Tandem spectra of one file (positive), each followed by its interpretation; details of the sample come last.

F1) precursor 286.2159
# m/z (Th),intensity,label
70.065,2,C4H8N+
111.117,1,C8H15+
135.002,1,
159.068,25,C10H9NO+•
172.074,7,
184.077,3,
186.090,7,C12H12NO+
199.102,1,
201.070,2,
214.123,1,C14H16NO+
286.215,100,C19H28NO+ (precursor)
What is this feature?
Ion C19H28NO+, likely [M+H]+ of C19H27NO; structure open. Class: Quinolines and derivatives. This scan alone may not settle the call. (p = 0.90). Eluted at 6.4 min.
Chance of each structure for C19H27NO [M+H]+: 2-Decyl-1H-quinolin-4-one, CCCCCCCCCCc1cc(=O)c2ccccc2[nH]1 0.37 | 2-(3,5,5-trimethylheptan-3-yl)-1H-quinolin-4-one, CCC(C)(C)CC(C)(CC)c1cc(=O)c2ccccc2[nH]1 0.05 | not listed 0.58

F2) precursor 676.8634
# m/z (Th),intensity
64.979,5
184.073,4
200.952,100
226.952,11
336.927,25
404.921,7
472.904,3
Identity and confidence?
Likely inorganic or metal-containing ion. (p = 0.80). Eluted at 12.8 min.

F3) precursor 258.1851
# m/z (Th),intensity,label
158.057,2,
159.067,38,C10H9NO+•
160.072,4,
162.054,2,
172.075,18,C11H10NO+
186.091,4,C12H12NO+
188.073,1,
211.914,1,
258.185,100,C17H24NO+ (precursor)
Which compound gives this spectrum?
Ion formula probably C17H24NO+. This spectrum alone may not be enough to confirm it. (p = 0.60). Eluted at 5.6 min.
Chance of each structure for C17H23NO [M+H]+: HMHQ, CCCCCCCc1[nH]c2ccccc2c(=O)c1C 0.33 | 2-n-octyl-4-hydroxyquinoline, CCCCCCCCc1cc(=O)c2ccccc2[nH]1 0.03 | 2-(5-methylheptyl)-1H-quinolin-4-one, CCC(C)CCCCc1cc(=O)c2ccccc2[nH]1 0.03 | not listed 0.61

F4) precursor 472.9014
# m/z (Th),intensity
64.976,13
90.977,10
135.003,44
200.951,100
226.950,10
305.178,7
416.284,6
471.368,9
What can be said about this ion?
Likely inorganic or metal-containing ion. (p = 0.80). Eluted at 9.8 min.

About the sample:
Organism or sample type: Pseudomonas aeruginosa
Instrument: impact HD
Study design: Seven Pseudomonas aeruginosa strains (two lab strains and five cystic fibrosis clinical isolates) were grown in dialyzed mucin artificial sputum medium (SCFM2) and profiled by LC-MS/MS. The aim was to compare secondary metabolite production across strains, such as acyl putrescines, rhamnolipids and phenazines.
Strain: SH1B
Medium: dialyzed bovine submaxillary mucin SCFM2 artificial sputum medium
Extract: ethyl acetate:methanol 1:1
Time: 48 h
Origin: cystic fibrosis clinical isolate
Study: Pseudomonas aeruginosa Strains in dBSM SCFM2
